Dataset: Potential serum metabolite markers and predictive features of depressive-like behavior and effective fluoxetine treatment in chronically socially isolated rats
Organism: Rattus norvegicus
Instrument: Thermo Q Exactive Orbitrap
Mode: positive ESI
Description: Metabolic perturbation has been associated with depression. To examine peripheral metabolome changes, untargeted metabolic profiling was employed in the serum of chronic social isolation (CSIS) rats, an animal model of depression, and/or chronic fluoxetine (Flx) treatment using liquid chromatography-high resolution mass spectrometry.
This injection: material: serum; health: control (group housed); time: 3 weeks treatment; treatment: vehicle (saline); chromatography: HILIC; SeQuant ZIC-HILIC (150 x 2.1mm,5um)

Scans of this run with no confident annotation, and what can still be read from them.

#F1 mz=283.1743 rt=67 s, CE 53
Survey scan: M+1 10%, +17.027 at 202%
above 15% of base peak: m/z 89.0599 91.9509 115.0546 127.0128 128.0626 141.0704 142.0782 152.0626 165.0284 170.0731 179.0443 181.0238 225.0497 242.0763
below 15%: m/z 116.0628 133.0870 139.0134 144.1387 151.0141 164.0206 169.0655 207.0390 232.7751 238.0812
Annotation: [M+H]+ of C12H26O7, probably Hexaethylene glycol, OCCOCCOCCOCCOCCOCCO. Likely class: Organooxygen compounds. A better scan would help confirm this.
Fragment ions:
- 89.0599 C4H9O2+
- 115.0546 C9H7+
- 116.0628 C9H8+•
- 128.0626 C10H8+•
- 133.0870 C6H13O3+
- 141.0704 C11H9+
- 142.0782 C11H10+•
Possible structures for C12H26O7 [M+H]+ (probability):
- Hexaethylene glycol, OCCOCCOCCOCCOCCOCCO, p=0.89
- other, p=0.11

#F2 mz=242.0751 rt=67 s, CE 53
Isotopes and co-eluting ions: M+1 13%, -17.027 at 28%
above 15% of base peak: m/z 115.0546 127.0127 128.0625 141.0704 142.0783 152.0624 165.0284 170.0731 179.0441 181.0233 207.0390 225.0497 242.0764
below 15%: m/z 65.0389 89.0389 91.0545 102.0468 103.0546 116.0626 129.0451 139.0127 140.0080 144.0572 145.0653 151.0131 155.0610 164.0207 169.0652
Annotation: Tentatively Hydroxynorketamine, NC1(c2ccccc2Cl)CCCC(O)C1=O (C12H14ClNO2, [M+H]+). Likely class: Benzene and substituted derivatives. The selected precursor is its M+2 isotope peak.

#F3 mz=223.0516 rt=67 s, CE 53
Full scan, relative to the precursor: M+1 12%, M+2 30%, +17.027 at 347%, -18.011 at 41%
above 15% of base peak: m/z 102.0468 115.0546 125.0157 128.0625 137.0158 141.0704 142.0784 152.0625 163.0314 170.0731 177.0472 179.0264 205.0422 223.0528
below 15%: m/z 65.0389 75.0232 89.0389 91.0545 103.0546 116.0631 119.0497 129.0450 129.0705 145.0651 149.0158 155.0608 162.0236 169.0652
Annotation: Likely formula C12H11ClO2 ([M+H]+, ion C12H12ClO2+).
Fragment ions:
- 65.0389 C5H5+
- 89.0389 C7H5+
- 91.0545 C7H7+
- 102.0468 C8H6+•
- 103.0546 C8H7+
- 115.0546 C9H7+
- 119.0497 C8H7O+
- 125.0157 C7H6Cl+ (C5H6O2 lost)
- 128.0625 C10H8+•
- 129.0705 C10H9+ (C2H3ClO2 lost)
- 137.0158 C8H6Cl+ (C4H6O2 lost)
- 141.0704 C11H9+ (CH3ClO2 lost)
- 142.0784 C11H10+•
- 145.0651 C10H9O+ (C2H3ClO lost)
- 149.0158 C9H6Cl+ (C3H6O2 lost)
- 152.0625 C12H8+•
- 162.0236 C10H7Cl+•
- 163.0314 C10H8Cl+ (C2H4O2 lost)
- 169.0652 C12H9O+ (H3ClO lost)
- 170.0731 C12H10O+•
- 177.0472 C11H10Cl+ (CH2O2 lost)
- 179.0264 C10H8ClO+ (C2H4O lost)
- 205.0422 C12H10ClO+ (H2O lost)
- 223.0528 precursor

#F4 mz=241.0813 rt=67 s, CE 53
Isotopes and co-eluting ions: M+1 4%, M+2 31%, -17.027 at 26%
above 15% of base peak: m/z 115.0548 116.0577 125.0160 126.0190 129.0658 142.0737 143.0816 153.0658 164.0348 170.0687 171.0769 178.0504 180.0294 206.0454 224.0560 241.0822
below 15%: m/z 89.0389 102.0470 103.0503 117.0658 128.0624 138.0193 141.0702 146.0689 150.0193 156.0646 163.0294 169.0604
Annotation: Composition C12H15ClNO2+; not identified further. The selected precursor is its M+1 isotope peak.

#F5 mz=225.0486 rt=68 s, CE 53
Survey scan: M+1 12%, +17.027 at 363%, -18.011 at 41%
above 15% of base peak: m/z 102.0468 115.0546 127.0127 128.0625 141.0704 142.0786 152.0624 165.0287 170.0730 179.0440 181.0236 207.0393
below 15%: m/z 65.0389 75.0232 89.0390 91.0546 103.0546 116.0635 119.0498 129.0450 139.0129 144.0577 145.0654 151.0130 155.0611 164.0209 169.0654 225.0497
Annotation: Likely formula C12H11ClO2 ([M+H]+, ion C12H12ClO2+). The selected precursor is its M+2 isotope peak.

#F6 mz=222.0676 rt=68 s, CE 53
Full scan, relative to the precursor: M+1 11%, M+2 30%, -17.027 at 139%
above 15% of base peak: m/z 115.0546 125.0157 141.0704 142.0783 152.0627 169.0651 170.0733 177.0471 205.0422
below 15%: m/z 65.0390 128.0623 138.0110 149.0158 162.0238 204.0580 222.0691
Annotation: [M+H]+ of C12H12ClNO, probably Dehydronorketamine, NC1(c2ccccc2Cl)CCC=CC1=O. Likely class: Benzene and substituted derivatives.
Fragment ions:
- 65.0390 C5H5+
- 115.0546 C9H7+
- 125.0157 C7H6Cl+ chlorobenzyl
- 138.0110 C7H5ClN+ (C5H8O lost)
- 141.0704 C11H9+ (CH4ClNO lost)
- 142.0783 C11H10+•
- 149.0158 C9H6Cl+ (C3H7NO lost)
- 152.0627 C12H8+•
- 169.0651 C9H12ClN+•
- 177.0471 C11H10Cl+ (CH3NO lost)
- 204.0580 C12H11ClN+ (H2O lost)
- 205.0422 C12H10ClO+ (NH3 lost)
- 222.0691 precursor
Possible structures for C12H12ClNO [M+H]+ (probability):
- Dehydronorketamine, NC1(c2ccccc2Cl)CCC=CC1=O, p=0.76
- other, p=0.24

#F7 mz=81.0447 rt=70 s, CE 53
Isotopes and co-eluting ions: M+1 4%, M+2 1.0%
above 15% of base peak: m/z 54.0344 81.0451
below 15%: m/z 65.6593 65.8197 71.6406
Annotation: Likely formula C4H4N2 ([M+H]+, ion C4H5N2+). A better scan would help confirm this.
Fragment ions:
- 54.0344 C3H4N+ (HCN lost)
- 81.0451 precursor
Possible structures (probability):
- Pyrimidine, c1cncnc1 as [M+H]+, p=0.31
- 1H-imidazol-5-ylmethanol, OCc1cnc[nH]1 as [M+H-H2O]+, p=0.06
- Pyrazine, c1cnccn1 as [M+H]+, p=0.03
- other, p=0.60

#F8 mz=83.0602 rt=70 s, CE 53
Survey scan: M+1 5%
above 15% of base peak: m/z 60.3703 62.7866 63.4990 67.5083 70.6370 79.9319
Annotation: Composition C4H7N2+; not identified further. A better scan would help confirm this. Much of the strong signal is not assigned to this ion.

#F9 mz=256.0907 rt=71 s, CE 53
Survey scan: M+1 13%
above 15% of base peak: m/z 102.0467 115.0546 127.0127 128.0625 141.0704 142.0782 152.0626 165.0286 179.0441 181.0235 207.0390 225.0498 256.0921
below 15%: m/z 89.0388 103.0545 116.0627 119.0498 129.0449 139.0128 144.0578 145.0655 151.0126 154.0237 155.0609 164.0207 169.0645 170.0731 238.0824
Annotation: Ion formula probably C13H17ClNO2+. The selected precursor is its M+2 isotope peak.

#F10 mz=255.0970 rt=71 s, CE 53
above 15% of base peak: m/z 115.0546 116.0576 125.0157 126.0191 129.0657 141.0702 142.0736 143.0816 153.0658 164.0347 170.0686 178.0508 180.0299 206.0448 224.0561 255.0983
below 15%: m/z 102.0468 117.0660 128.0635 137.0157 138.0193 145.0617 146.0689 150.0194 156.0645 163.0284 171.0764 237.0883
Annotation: Neutral losses: CH5N to 224.0561, C3H9NO2 to 164.0347.

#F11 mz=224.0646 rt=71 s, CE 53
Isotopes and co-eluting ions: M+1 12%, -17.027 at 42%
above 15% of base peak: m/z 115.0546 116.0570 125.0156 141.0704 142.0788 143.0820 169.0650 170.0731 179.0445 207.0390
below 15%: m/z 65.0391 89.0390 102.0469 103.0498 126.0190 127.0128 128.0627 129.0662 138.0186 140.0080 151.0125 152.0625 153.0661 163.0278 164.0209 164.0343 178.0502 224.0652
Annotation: [M+H]+ of C12H12ClNO, probably Dehydronorketamine, NC1(c2ccccc2Cl)CCC=CC1=O. Likely class: Benzene and substituted derivatives. The selected precursor is its M+2 isotope peak.

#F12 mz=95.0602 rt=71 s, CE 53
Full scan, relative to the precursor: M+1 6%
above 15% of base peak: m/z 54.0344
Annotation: Composition C5H7N2+; not identified further. A better scan would help confirm this.
Fragment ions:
- 54.0344 C3H4N+ (C2H3N lost)

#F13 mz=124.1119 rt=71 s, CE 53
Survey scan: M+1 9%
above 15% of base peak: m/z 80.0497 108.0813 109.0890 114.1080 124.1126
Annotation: Likely formula C8H13N ([M+H]+, ion C8H14N+).
Fragment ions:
- 80.0497 C5H6N+ (C3H8 lost)
- 108.0813 C7H10N+ (CH4 lost)
- 124.1126 precursor
Possible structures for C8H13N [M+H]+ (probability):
- 2-(1-Propenyl)-delta1-piperideine, CC=CC1=NCCCC1, p=0.04
- 2-methyl-5-propan-2-yl-2H-pyrrole, CC1C=CC(C(C)C)=N1, p=0.04
- 2,3,4-trimethyl-5-methylidene-1,2-dihydropyrrole, C=C1NC(C)C(C)=C1C, p=0.04
- other, p=0.88

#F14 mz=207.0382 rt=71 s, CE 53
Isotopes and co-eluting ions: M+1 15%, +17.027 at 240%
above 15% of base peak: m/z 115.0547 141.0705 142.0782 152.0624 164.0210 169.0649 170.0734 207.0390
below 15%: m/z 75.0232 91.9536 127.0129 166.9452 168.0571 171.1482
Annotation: Composition C12H10ClO+; not identified further. The selected precursor is its M+2 isotope peak.

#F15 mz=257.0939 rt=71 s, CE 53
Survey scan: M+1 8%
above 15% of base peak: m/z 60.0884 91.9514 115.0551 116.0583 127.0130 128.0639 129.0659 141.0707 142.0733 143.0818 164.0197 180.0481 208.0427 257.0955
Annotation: Unassigned.

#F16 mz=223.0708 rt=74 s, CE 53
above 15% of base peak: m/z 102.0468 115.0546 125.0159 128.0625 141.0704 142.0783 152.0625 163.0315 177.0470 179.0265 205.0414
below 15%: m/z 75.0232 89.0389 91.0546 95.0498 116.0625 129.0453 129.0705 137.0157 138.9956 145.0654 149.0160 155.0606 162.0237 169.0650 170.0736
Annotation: Tentatively Dehydronorketamine, NC1(c2ccccc2Cl)CCC=CC1=O (C12H12ClNO, [M+H]+). Likely class: Benzene and substituted derivatives. The selected precursor is its M+1 isotope peak. The spectrum may be mixed.

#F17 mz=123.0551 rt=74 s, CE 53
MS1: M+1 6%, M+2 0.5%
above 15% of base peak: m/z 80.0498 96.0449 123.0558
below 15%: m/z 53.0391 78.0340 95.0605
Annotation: [M+H]+ of C6H6N2O, probably Nicotinamide, NC(=O)c1cccnc1. Likely class: Pyridines and derivatives.
Fragment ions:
- 53.0391 C4H5+ (C2H2N2O lost)
- 78.0340 C5H4N+ (CH3NO lost)
- 80.0498 C5H6N+ (HNCO lost)
- 95.0605 C5H7N2+ (CO lost)
- 96.0449 C5H6NO+ (HCN lost)
- 123.0558 precursor
Possible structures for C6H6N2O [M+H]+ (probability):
- Nicotinamide, NC(=O)c1cccnc1, p=0.88
- other, p=0.12

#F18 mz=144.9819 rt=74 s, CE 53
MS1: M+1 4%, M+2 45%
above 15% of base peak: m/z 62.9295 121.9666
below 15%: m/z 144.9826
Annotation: Reads as inorganic or metal-containing ion. A better scan would help confirm this.

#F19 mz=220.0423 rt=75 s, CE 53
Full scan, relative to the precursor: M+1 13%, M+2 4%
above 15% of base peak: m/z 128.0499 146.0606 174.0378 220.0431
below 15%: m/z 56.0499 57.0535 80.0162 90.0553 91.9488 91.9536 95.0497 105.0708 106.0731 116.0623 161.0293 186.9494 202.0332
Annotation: Tentatively 2-quinolin-2-ylsulfanylacetic acid, O=C(O)CSc1ccc2ccccc2n1 (C11H9NO2S, [M+H]+).
Fragment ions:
- 56.0499 C3H6N+
- 95.0497 C6H7O+
- 105.0708 C8H9+
- 128.0499 C9H6N+ (C2H4O2S lost)
- 146.0606 C9H8NO+ (C2H2OS lost)
- 174.0378 C10H8NS+ (CH2O2 lost)
- 202.0332 C11H8NOS+ (H2O lost)
- 220.0431 precursor
Possible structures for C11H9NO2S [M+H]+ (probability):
- 2-quinolin-2-ylsulfanylacetic acid, O=C(O)CSc1ccc2ccccc2n1, p=0.53
- other, p=0.47
